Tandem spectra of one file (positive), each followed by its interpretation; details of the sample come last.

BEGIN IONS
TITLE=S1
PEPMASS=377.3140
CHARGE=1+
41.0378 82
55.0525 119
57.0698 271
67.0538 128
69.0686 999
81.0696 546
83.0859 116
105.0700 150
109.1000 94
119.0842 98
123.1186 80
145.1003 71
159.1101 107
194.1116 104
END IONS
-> Fragments with one fitting formula: 145.1003 C11H13+, 105.0700 C8H9+, 83.0859 C6H11+, 81.0696 C6H9+, 67.0538 C5H7+, 57.0698 C4H9+, 41.0378 C3H5+. Eluted at 12.5 min.

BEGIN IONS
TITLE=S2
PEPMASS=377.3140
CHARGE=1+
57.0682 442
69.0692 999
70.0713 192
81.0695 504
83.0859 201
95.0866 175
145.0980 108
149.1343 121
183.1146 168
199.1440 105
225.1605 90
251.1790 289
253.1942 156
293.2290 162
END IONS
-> Fragments with one fitting formula: 83.0859 C6H11+, 81.0695 C6H9+, 69.0692 C5H9+. Eluted at 12.5 min.

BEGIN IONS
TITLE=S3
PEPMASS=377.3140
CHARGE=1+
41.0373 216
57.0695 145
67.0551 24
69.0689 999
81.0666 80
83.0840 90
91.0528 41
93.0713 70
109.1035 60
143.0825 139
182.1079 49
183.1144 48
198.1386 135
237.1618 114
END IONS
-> Tentative formulas, best first: C23H41N2O2+ (41% of fragment height). Fragments with one fitting formula: 69.0689 C5H9+, 57.0695 C4H9+. Eluted at 12.5 min.

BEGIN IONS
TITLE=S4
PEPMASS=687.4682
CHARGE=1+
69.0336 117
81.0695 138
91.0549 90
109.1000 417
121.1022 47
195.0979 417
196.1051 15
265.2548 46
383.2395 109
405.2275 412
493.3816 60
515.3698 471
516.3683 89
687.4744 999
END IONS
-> Fragments with one fitting formula: 91.0549 C7H7+, 81.0695 C6H9+. Eluted at 12.9 min.

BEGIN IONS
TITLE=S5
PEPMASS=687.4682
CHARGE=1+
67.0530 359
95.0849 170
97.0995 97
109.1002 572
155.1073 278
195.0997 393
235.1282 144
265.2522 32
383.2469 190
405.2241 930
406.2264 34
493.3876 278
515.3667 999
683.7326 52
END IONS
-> Fragments with one fitting formula: 155.1073 C9H15O2+, 95.0849 C7H11+. Eluted at 13.0 min.

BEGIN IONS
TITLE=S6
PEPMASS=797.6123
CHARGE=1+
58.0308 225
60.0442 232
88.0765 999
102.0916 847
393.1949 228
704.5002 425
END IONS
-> Fragments with one fitting formula: 102.0916 C5H12NO+, 88.0765 C4H10NO+, 60.0442 C2H6NO+. Eluted at 13.1 min.

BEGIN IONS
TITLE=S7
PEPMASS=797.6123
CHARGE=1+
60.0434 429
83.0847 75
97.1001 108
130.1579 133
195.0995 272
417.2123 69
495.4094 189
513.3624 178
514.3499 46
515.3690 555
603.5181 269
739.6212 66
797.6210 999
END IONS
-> Fragments with one fitting formula: 130.1579 C8H20N+, 97.1001 C7H13+, 83.0847 C6H11+, 60.0434 C2H6NO+. Eluted at 13.1 min.

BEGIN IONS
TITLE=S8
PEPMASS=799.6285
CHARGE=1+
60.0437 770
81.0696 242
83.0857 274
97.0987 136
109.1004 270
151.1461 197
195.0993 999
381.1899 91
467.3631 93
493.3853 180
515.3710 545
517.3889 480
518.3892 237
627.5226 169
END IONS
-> Fragments with one fitting formula: 109.1004 C8H13+, 83.0857 C6H11+, 81.0696 C6H9+, 60.0437 C2H6NO+. Eluted at 13.1 min.

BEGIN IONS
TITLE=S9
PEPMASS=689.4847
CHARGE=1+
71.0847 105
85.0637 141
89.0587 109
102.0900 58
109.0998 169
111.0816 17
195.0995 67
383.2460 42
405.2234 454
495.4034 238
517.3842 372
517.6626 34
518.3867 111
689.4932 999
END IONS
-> Fragments with one fitting formula: 89.0587 C4H9O2+, 71.0847 C5H11+. Eluted at 13.1 min.

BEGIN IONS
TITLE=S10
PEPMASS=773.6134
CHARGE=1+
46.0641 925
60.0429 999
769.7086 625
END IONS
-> Ion formula probably C43H86N2O7P+. This scan alone may not settle the call. Eluted at 13.1 min.

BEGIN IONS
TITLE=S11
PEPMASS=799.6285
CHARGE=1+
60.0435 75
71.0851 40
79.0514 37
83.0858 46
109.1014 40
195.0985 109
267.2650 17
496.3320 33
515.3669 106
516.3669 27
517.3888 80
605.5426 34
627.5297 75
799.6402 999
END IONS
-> Fragments with one fitting formula: 109.1014 C8H13+, 83.0858 C6H11+, 71.0851 C5H11+, 60.0435 C2H6NO+. Eluted at 13.1 min.

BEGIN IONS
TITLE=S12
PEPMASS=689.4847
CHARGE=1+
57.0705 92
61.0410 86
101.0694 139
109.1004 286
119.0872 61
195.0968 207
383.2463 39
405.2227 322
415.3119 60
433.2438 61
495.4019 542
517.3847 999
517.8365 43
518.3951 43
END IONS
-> Fragments with one fitting formula: 109.1004 C8H13+, 57.0705 C4H9+. Eluted at 13.2 min.

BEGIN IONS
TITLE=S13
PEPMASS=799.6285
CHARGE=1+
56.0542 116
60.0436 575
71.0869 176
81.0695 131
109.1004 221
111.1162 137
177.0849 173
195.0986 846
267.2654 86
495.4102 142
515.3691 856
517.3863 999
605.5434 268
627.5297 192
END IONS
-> Fragments with one fitting formula: 111.1162 C8H15+, 109.1004 C8H13+, 81.0695 C6H9+, 60.0436 C2H6NO+. Eluted at 13.2 min.

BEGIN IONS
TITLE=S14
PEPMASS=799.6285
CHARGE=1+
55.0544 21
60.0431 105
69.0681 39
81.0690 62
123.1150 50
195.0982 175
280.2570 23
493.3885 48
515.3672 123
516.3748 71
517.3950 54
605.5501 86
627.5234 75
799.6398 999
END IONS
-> Fragments with one fitting formula: 55.0544 C4H7+. Eluted at 13.2 min.

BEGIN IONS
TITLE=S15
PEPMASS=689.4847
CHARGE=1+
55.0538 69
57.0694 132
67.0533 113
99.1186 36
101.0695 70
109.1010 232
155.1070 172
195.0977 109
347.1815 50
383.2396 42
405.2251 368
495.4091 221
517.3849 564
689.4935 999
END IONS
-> Fragments with one fitting formula: 155.1070 C9H15O2+, 109.1010 C8H13+, 57.0694 C4H9+, 55.0538 C4H7+. Eluted at 13.2 min.

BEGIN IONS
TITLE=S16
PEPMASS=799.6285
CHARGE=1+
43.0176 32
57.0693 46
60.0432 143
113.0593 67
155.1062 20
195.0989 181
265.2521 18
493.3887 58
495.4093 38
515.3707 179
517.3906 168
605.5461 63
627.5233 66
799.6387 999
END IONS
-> Fragments with one fitting formula: 60.0432 C2H6NO+, 57.0693 C4H9+, 43.0176 C2H3O+. Eluted at 13.3 min.

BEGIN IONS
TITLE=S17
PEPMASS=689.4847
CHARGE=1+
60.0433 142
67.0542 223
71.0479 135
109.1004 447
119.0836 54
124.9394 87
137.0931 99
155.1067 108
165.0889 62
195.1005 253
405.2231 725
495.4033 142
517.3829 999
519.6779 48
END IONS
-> Fragments with one fitting formula: 109.1004 C8H13+, 67.0542 C5H7+, 60.0433 C2H6NO+. Eluted at 13.3 min.

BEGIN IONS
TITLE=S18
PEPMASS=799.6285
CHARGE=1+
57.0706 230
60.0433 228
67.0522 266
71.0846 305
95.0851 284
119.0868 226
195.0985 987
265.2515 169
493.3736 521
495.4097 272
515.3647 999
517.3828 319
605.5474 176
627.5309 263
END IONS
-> Fragments with one fitting formula: 95.0851 C7H11+, 71.0846 C5H11+, 60.0433 C2H6NO+, 57.0706 C4H9+. Eluted at 13.3 min.

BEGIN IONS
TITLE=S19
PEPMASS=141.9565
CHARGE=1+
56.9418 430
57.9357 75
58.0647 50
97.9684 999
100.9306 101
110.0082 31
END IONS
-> Reads as inorganic or metal-containing ion. Eluted at 13.4 min.

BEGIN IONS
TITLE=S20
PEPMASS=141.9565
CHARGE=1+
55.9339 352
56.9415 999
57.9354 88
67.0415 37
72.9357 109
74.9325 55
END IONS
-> Reads as inorganic or metal-containing ion. Eluted at 13.4 min.

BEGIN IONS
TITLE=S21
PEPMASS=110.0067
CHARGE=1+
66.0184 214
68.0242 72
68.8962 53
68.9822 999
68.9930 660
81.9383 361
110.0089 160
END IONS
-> Reads as inorganic or metal-containing ion. This scan alone may not settle the call. Eluted at 13.4 min.

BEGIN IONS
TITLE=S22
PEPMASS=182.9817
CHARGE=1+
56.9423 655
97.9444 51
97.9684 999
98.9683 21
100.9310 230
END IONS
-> Reads as inorganic or metal-containing ion. Eluted at 13.4 min.

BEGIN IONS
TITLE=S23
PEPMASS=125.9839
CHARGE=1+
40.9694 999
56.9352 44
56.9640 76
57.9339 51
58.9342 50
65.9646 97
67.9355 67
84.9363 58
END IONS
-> Reads as inorganic or metal-containing ion. Eluted at 13.5 min.

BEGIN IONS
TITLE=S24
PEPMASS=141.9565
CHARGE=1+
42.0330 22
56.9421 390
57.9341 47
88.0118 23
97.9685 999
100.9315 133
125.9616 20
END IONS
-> Reads as inorganic or metal-containing ion. Eluted at 13.5 min.

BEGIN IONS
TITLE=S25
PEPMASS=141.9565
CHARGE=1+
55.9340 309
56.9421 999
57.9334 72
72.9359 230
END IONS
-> Reads as inorganic or metal-containing ion. Eluted at 13.5 min.

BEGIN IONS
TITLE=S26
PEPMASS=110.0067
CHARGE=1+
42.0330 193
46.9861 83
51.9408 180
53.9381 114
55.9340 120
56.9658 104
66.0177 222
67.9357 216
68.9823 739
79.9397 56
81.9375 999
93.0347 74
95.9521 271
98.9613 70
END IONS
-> Reads as inorganic or metal-containing ion. Eluted at 13.5 min.

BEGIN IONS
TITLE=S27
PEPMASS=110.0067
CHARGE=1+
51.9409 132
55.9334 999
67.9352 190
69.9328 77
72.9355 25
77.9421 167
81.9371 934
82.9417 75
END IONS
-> Reads as inorganic or metal-containing ion. Eluted at 13.5 min.

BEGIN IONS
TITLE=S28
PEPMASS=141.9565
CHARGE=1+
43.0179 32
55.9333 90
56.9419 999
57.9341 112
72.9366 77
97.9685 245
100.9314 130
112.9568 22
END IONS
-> Reads as inorganic or metal-containing ion. Eluted at 13.5 min.

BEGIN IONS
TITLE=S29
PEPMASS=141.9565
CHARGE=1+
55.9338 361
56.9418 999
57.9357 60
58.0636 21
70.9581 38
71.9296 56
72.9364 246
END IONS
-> Reads as inorganic or metal-containing ion. Eluted at 13.5 min.

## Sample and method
Sample origin: Penicillium atrosanguineum
MS platform: 6545 Q-TOF LC/MS
Preparation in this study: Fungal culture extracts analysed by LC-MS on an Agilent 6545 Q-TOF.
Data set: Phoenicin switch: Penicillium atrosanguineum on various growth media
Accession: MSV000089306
